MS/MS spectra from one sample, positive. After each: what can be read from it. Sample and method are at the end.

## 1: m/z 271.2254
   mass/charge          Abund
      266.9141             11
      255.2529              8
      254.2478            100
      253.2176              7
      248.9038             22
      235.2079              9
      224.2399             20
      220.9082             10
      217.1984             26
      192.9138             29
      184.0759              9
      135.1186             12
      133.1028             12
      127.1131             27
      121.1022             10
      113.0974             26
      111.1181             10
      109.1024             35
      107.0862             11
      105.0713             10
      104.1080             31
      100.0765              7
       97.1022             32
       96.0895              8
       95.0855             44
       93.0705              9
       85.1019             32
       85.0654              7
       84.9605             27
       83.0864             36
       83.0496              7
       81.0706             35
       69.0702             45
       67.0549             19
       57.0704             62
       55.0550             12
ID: The ion is C16H31O3+. Estimated probability 0.94. Eluted at 4.6 min.
Peak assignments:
55.0550 C4H7+
57.0704 C4H9+
67.0549 C5H7+
69.0702 C5H9+
81.0706 C6H9+ (C10H22O3 lost)
83.0496 C5H7O+ (C11H24O2 lost)
83.0864 C6H11+ (C10H20O3 lost)
85.0654 C5H9O+ (C11H22O2 lost)
85.1019 C6H13+ (C10H18O3 lost)
93.0705 C7H9+ (C9H22O3 lost)
95.0855 C7H11+ (C9H20O3 lost)
97.1022 C7H13+ (C9H18O3 lost)
107.0862 C8H11+ (C8H20O3 lost)
109.1024 C8H13+ (C8H18O3 lost)
111.1181 C8H15+ (C8H16O3 lost)
113.0974 C7H13O+ (C9H18O2 lost)
121.1022 C9H13+ (C7H18O3 lost)
253.2176 C16H29O2+ (H2O lost)

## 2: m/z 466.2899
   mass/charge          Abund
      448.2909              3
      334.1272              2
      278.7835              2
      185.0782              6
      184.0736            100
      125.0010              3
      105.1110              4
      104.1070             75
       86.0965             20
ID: Ion C22H45NO7P+, likely [M+H]+ of C22H44NO7P; structure open. Likely class: Glycerophospholipids. Estimated probability 0.92. Eluted at 4.7 min.
Peak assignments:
86.0965 C5H12N+
104.1070 C5H14NO+
184.0736 C5H15NO4P+

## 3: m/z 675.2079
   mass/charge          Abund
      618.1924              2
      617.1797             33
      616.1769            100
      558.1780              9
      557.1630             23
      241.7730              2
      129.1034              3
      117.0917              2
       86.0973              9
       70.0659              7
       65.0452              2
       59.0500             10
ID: By mass alone: 86.0973 C5H12N+, 70.0659 C4H8N+, 59.0500 C3H7O+. Eluted at 4.8 min.

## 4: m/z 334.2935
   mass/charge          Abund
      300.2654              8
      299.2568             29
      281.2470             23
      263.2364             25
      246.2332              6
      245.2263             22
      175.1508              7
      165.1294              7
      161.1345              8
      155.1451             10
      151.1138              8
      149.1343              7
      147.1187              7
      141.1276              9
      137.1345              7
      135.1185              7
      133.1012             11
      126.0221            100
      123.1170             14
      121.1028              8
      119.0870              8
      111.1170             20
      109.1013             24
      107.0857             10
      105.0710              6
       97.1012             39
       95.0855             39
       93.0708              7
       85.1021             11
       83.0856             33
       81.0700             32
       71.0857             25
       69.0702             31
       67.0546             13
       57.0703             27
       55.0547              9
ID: The ion is C18H40NO4+. Likely class: Fatty Acyls. Estimated probability 1.00. Eluted at 5.1 min.
Peak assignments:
55.0547 C4H7+
57.0703 C4H9+
67.0546 C5H7+
69.0702 C5H9+
71.0857 C5H11+
81.0700 C6H9+
83.0856 C6H11+
85.1021 C6H13+
93.0708 C7H9+
95.0855 C7H11+
97.1012 C7H13+
105.0710 C8H9+
107.0857 C8H11+
109.1013 C8H13+
111.1170 C8H15+
123.1170 C9H15+
133.1012 C10H13+
141.1276 C9H17O+ (C9H23NO3 lost)
245.2263 C18H29+ (H11NO4 lost)
263.2364 C18H31O+ (H9NO3 lost)
281.2470 C18H33O2+ (2 H2O + NH3 lost)
299.2568 C18H35O3+ (H2O + NH3 lost)

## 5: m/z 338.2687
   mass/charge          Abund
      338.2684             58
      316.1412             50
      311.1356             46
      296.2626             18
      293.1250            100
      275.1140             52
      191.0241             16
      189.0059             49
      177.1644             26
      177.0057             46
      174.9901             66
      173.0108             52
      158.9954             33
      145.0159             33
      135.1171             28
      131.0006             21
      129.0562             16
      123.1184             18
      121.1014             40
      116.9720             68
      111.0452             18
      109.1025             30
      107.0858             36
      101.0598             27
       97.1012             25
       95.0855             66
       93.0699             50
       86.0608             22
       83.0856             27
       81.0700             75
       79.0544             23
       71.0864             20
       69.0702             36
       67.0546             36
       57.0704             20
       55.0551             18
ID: The ion is C20H36NO3+. Eluted at 5.4 min.

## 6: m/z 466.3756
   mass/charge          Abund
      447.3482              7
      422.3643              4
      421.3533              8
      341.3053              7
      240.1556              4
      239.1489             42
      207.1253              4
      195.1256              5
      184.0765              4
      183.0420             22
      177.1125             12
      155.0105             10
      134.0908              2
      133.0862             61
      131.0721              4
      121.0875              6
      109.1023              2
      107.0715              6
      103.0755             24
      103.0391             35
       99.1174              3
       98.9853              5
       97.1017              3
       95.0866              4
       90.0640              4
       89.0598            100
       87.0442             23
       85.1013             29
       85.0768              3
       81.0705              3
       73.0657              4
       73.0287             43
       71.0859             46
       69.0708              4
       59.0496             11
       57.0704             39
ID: Tentative composition C24H52NO7+. This scan alone may not settle the call. Estimated probability 0.70. Eluted at 5.7 min.
Peak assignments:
57.0704 C4H9+
59.0496 C3H7O+
69.0708 C5H9+
71.0859 C5H11+
73.0287 C3H5O2+
73.0657 C4H9O+
85.1013 C6H13+
87.0442 C4H7O2+
95.0866 C7H11+
103.0391 C4H7O3+
103.0755 C5H11O2+
107.0715 C4H11O3+
239.1489 C10H23O6+
341.3053 C21H41O3+ (C3H11NO4 lost)
421.3533 C23H49O6+ (CH3NO lost)

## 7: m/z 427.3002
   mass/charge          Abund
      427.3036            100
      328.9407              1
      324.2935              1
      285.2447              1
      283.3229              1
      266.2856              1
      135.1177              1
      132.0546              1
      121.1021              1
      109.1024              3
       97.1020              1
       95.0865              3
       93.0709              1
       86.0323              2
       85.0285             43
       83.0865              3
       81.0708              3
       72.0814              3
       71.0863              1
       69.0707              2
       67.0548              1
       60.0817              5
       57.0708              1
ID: Ion C22H44NaO6+, likely [M+Na]+ of C22H44O6; structure open. This ion alone may not settle the call. Estimated probability 0.75. Eluted at 5.7 min.
Peak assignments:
81.0708 C6H9+
83.0865 C6H11+
85.0285 C4H5O2+
95.0865 C7H11+
109.1024 C8H13+
427.3036 precursor

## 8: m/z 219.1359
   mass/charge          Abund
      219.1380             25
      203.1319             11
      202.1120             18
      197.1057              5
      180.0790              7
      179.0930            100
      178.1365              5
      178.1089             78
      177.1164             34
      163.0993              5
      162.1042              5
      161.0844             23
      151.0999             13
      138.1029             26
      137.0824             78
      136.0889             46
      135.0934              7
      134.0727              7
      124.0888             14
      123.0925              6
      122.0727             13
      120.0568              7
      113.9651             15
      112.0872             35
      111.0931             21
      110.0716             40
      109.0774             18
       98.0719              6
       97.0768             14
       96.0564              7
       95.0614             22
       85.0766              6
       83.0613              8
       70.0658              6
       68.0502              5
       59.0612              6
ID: The ion is C10H15N6+. This ion alone may not settle the call. Eluted at 6.1 min.

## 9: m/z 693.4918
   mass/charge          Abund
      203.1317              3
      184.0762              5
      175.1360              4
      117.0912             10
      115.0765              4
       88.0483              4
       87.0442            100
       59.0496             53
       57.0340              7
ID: By mass alone: 87.0442 C4H7O2+, 59.0496 C3H7O+, 57.0340 C3H5O+. Eluted at 6.1 min.

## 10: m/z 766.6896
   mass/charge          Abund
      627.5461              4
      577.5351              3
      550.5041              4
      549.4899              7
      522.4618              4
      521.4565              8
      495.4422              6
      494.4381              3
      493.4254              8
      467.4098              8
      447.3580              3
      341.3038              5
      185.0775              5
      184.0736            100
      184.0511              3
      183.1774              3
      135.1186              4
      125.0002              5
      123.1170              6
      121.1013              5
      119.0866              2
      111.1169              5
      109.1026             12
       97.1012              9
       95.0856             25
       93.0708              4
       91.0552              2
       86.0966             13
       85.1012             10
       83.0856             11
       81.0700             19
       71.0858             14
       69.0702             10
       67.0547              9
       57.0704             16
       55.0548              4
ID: By mass alone: 123.1170 C9H15+, 97.1012 C7H13+, 95.0856 C7H11+, 86.0966 C5H12N+, 85.1012 C6H13+, 83.0856 C6H11+, 81.0700 C6H9+, 71.0858 C5H11+, 69.0702 C5H9+, 67.0547 C5H7+, 57.0704 C4H9+. Eluted at 6.2 min.

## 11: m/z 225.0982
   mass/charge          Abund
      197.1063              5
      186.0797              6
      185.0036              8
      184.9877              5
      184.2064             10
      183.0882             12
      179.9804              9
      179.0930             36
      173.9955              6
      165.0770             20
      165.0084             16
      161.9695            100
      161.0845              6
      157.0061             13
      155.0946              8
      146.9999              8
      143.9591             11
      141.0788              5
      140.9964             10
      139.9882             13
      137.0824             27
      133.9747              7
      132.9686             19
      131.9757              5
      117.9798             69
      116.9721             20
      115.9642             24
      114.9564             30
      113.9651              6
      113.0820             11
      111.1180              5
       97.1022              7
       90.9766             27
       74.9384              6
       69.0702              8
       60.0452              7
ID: Tentative composition C9H13N4O3+. This spectrum alone may not be enough to confirm it. Some main peaks are unassigned, so the spectrum may be mixed. Eluted at 7.7 min.

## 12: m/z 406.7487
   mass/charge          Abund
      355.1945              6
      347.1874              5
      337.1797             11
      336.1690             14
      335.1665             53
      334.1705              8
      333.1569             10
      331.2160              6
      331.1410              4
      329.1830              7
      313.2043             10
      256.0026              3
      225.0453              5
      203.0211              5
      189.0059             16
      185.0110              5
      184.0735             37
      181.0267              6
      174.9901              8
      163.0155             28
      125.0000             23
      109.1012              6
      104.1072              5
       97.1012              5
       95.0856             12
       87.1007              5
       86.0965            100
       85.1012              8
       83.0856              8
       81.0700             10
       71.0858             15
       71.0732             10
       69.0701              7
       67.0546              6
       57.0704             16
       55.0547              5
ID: By mass alone: 109.1012 C8H13+, 97.1012 C7H13+, 95.0856 C7H11+, 86.0965 C5H12N+, 85.1012 C6H13+, 83.0856 C6H11+, 81.0700 C6H9+, 71.0858 C5H11+, 69.0701 C5H9+, 67.0546 C5H7+, 57.0704 C4H9+. Eluted at 7.8 min.

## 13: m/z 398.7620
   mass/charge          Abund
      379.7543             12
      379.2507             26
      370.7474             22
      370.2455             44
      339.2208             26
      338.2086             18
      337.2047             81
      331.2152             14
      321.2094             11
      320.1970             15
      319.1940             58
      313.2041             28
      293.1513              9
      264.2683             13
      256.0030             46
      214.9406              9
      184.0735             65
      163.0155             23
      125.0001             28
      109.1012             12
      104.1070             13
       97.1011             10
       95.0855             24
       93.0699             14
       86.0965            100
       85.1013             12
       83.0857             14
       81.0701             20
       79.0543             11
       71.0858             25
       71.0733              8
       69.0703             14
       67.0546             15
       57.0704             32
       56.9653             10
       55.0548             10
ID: By mass alone: 109.1012 C8H13+, 104.1070 C5H14NO+, 97.1011 C7H13+, 95.0855 C7H11+, 93.0699 C7H9+, 86.0965 C5H12N+, 85.1013 C6H13+, 83.0857 C6H11+, 81.0701 C6H9+, 79.0543 C6H7+, 71.0858 C5H11+, 69.0703 C5H9+, 67.0546 C5H7+, 57.0704 C4H9+, 55.0548 C4H7+. Eluted at 7.8 min.

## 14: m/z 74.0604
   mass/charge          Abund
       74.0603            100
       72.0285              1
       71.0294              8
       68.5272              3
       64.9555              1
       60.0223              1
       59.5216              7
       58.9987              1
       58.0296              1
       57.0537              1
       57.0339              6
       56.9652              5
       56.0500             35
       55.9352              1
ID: Ion C3H8NO+, likely [M+H]+ of C3H7NO; structure open. Estimated probability 0.97. Eluted at 8.2 min.
Chance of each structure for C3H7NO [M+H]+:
Aminoacetone, CC(=O)CN (0.40)
Propanamide, CCC(N)=O (0.04)
3-Aminopropanal, NCCC=O (0.03)
something else (0.53)
Peak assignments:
56.0500 C3H6N+ (H2O lost)
57.0339 C3H5O+ (NH3 lost)
74.0603 precursor

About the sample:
Organism or sample type: Mus musculus
Instrument: Q-Exactive
Preparation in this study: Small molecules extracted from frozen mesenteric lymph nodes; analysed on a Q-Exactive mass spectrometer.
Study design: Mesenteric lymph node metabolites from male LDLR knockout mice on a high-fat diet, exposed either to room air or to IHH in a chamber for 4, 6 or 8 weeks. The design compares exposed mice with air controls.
Time: 6 weeks
Treatment: IHH exposure in chamber
Latitude and longitude as deposited: 32.84 N, 117.26 W
Genotype: LDLR knockout
Medium: high-fat diet
Material: mesenteric lymph node
Dataset: Mouse Mesenteric Lymph Node Metabolites
Tags: Mouse, Lymph Node
